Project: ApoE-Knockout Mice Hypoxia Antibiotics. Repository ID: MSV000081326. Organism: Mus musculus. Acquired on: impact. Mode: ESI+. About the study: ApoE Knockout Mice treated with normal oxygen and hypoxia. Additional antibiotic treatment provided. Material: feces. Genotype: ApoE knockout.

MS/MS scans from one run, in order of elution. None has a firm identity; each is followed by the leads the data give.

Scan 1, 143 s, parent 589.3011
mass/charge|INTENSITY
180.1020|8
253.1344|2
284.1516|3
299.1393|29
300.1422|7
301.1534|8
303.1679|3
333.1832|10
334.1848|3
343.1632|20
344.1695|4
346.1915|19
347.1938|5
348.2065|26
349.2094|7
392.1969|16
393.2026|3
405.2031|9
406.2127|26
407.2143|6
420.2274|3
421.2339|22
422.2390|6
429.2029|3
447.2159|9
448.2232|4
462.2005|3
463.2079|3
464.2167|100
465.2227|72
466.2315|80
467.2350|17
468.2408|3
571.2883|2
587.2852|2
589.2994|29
Main product ions: 466.2315 C26H32N3O5+, 464.2167 C26H30N3O5+, 421.2339 C22H33N2O6+, 406.2127 C24H28N3O3+, 348.2065 C22H26N3O+, 299.1393 C17H19N2O3+. C33H41N4O6+; most likely C33H40N4O6 as [M+H]+. No structure assigned.
Possible structures for C33H40N4O6 [M+H]+ (probability): 13% CC=C1C(=CC2=NC(=Cc3[nH]c(CC4NC(=O)C(CC)=C4C)c(C)c3CCC(=O)O)C(CCC(=O)O)=C2C)NC(=O)C1C (in silico); 87% not listed

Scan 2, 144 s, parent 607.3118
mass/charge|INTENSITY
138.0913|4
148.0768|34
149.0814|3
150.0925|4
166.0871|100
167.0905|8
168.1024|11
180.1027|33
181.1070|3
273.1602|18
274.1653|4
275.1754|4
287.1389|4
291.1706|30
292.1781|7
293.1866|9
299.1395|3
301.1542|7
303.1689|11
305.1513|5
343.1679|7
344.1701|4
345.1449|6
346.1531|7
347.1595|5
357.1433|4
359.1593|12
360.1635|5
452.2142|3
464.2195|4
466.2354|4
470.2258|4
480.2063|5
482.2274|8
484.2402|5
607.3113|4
Best ion formula, uncertain: C33H43N4O7+. Class: Tetrapyrroles and derivatives.

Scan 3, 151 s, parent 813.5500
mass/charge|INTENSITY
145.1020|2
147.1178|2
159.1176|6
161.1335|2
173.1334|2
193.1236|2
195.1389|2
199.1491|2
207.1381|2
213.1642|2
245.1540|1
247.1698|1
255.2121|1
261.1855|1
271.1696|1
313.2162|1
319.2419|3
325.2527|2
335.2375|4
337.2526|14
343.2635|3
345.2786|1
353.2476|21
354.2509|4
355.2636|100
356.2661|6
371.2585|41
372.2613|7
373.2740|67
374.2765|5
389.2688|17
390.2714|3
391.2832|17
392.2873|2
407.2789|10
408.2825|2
Best ion formula, uncertain: C48H77O10+. A better scan would help confirm this.
Possible structures for C24H38O5 [2M+H]+ (probability): 10% CC(CCC(=O)O)C1CCC2C3C(O)C(=O)C4CC(O)CCC4(C)C3CCC12C; 90% not listed

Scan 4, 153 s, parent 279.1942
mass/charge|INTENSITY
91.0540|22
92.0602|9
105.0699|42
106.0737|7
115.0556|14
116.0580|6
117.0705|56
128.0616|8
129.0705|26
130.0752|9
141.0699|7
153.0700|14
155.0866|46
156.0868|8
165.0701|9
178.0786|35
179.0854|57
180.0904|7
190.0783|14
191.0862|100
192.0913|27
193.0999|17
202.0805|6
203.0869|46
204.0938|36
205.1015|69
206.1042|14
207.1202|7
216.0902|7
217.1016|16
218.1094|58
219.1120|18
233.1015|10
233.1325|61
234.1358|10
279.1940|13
Low-mass fragments fit 117.0705 C9H9+, 105.0699 C8H9+, 91.0540 C7H7+. No confident formula. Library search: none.

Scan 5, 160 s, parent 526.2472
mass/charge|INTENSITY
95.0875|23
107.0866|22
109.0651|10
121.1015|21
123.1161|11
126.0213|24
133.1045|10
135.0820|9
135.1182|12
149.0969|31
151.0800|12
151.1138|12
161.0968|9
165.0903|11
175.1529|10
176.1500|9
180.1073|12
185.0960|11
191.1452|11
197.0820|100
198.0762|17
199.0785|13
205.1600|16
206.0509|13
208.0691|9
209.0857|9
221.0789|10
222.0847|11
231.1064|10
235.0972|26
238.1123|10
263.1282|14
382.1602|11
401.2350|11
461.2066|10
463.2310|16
Low-mass fragments fit 135.1182 C10H15+, 121.1015 C9H13+, 107.0866 C8H11+. No confident formula. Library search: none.

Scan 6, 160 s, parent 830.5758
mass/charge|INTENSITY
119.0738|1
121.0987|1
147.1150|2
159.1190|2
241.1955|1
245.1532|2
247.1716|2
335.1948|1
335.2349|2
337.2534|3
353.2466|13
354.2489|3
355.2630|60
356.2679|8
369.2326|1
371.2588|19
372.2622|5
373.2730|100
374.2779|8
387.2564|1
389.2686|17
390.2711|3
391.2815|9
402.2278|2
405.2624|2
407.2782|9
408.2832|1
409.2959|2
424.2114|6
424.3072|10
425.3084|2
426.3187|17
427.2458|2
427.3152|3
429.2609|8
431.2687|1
[2M+NH4]+ of C24H38O5; a weak lead is CC(CCC(=O)O)C1CCC2C3C(=O)C(O)C4CC(O)CCC4(C)C3CCC12C or something close to it. Another ion of the same compound would help confirm this.

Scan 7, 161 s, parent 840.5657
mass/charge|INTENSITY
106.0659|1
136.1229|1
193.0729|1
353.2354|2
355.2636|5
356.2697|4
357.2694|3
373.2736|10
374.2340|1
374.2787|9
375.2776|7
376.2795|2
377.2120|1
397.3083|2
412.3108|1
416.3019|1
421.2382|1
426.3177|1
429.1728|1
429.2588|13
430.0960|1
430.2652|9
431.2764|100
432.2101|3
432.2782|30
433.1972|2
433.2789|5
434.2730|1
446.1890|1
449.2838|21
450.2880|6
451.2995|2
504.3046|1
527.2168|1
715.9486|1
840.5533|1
Best ion formula, uncertain: C48H80NaO10+. What was isolated is the M+1 isotope of that ion.

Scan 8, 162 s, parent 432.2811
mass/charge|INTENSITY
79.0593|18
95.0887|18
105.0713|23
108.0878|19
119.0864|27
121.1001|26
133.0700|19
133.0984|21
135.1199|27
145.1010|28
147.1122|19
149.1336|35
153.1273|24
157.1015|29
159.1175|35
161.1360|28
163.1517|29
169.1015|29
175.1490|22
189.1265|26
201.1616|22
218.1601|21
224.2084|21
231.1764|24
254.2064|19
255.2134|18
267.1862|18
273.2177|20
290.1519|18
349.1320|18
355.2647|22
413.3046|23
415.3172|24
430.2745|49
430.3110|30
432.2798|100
Best ion formula, uncertain: C18H42NO10+. This spectrum alone may not be enough to confirm it.

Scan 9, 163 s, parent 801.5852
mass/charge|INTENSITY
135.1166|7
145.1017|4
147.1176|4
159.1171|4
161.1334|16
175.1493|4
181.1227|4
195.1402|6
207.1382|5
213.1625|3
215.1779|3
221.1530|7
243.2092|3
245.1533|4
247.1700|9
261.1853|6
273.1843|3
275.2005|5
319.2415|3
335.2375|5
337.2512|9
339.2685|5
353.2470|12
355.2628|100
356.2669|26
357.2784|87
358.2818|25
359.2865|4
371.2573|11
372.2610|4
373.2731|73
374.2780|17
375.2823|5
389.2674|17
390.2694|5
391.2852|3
Best ion formula, uncertain: C48H81O9+. A better scan would help confirm this.

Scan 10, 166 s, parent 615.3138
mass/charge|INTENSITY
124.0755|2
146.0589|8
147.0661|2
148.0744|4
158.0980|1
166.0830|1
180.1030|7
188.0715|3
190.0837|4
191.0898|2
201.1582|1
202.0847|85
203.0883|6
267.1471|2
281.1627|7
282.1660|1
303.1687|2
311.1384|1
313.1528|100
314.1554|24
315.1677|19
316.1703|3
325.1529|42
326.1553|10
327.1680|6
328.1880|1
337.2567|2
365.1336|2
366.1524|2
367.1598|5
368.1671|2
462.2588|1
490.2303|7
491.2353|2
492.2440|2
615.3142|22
Main product ions: 490.2303 C26H33N3NaO5+, 202.0847 C10H13NNaO2+. [M+Na]+ of C33H44N4O6; best candidate, uncertain: Urobilinogen, CCC1=C(C)C(Cc2[nH]c(Cc3[nH]c(CC4NC(=O)C(C)=C4CC)c(C)c3CCC(=O)O)c(CCC(=O)O)c2C)NC1=O. Class: Tetrapyrroles and derivatives.
Possible structures for C33H44N4O6 [M+Na]+ (probability): 57% Urobilinogen, CCC1=C(C)C(Cc2[nH]c(Cc3[nH]c(CC4NC(=O)C(C)=C4CC)c(C)c3CCC(=O)O)c(CCC(=O)O)c2C)NC1=O; 16% CCC1=C(C)C(Cc2[nH]c(Cc3[nH]c(CC4NC(=O)C(CC)=C4C)c(C)c3CCC(=O)O)c(CCC(=O)O)c2C)NC1=O; 27% not listed

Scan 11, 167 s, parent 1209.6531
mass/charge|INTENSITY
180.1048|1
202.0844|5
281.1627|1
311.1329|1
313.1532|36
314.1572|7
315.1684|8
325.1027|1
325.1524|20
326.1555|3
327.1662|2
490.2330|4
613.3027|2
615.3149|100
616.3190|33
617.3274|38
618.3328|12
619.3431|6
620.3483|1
Best ion formula, uncertain: C66H88N8NaO12+. What was isolated is the M+2 isotope of that ion.

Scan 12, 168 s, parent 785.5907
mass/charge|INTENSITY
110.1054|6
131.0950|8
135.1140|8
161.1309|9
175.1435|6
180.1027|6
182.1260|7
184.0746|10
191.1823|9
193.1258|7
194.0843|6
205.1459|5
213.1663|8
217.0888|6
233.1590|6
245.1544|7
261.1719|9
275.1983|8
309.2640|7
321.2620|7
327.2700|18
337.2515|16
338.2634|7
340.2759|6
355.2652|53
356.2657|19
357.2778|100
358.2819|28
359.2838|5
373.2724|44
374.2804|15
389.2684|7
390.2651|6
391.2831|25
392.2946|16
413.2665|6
Fragments: 373.2724 C24H37O3+, 357.2778 C24H37O2+, 355.2652 C24H35O2+. Best ion formula, uncertain: C48H81O8+. Class: Steroids and steroid derivatives.

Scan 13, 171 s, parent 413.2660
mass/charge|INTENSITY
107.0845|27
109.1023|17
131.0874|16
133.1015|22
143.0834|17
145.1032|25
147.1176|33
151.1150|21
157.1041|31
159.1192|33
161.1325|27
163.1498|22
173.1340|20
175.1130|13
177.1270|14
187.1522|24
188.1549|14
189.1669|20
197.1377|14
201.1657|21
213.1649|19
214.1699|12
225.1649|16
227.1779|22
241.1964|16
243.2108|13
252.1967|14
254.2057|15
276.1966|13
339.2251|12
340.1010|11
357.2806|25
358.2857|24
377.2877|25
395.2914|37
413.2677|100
Peaks explained: 201.1657 C15H21+, 161.1325 C12H17+, 147.1176 C11H15+, 133.1015 C10H13+. Best ion formula, uncertain: C24H38NaO4+.

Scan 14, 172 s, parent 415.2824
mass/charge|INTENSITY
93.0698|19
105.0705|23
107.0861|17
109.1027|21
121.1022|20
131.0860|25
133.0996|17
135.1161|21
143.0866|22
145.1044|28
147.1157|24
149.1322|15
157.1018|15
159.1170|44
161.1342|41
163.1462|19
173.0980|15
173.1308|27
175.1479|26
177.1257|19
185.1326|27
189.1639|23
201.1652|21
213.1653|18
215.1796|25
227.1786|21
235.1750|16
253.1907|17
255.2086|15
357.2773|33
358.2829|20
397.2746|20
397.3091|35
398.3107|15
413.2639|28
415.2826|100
Losses from the precursor: H2O to 397.2746. [M+Na]+ of C24H40O4; a weak lead is ChenoDeoxyCholic acid, CC(CCC(=O)O)C1CCC2C3C(O)CC4CC(O)CCC4(C)C3CCC12C or something close to it. A better scan would help confirm this.
Possible structures for C24H40O4 [M+Na]+ (probability): 7% Deoxycholic acid, CC(CCC(=O)O)C1CCC2C3CCC4CC(O)CCC4(C)C3CC(O)C12C; 4% CC(CCC(=O)O)C1CCC2C1C(C)CC1C2C(O)CC2CC(O)CCC21C; 4% ChenoDeoxyCholic acid, CC(CCC(=O)O)C1CCC2C3C(O)CC4CC(O)CCC4(C)C3CCC12C; 3% CCCC(C(=O)O)C1CCC2C3C(O)CC4CC(O)CCC4(C)C3CCC12C; 82% not listed

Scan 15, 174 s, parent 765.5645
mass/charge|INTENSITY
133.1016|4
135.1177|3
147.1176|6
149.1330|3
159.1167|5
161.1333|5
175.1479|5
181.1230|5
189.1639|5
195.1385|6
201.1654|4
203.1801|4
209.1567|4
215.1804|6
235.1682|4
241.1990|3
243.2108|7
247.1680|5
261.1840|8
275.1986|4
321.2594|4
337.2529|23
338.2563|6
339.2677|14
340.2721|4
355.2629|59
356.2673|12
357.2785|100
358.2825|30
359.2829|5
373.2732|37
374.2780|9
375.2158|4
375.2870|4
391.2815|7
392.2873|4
Fragment formulas: 373.2732 C24H37O3+, 357.2785 C24H37O2+, 355.2629 C24H35O2+, 339.2677 C24H35O+, 337.2529 C24H33O+, 261.1840 C17H25O2+. Best ion formula, uncertain: C48H77O7+.

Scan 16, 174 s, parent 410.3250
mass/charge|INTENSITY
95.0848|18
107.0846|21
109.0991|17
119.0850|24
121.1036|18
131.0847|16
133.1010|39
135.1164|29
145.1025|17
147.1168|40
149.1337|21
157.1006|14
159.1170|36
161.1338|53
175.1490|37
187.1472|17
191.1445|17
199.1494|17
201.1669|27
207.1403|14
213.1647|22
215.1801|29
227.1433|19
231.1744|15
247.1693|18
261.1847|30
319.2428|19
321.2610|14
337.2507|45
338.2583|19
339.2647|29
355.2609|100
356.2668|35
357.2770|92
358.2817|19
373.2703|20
The ion is C24H44NO4+.
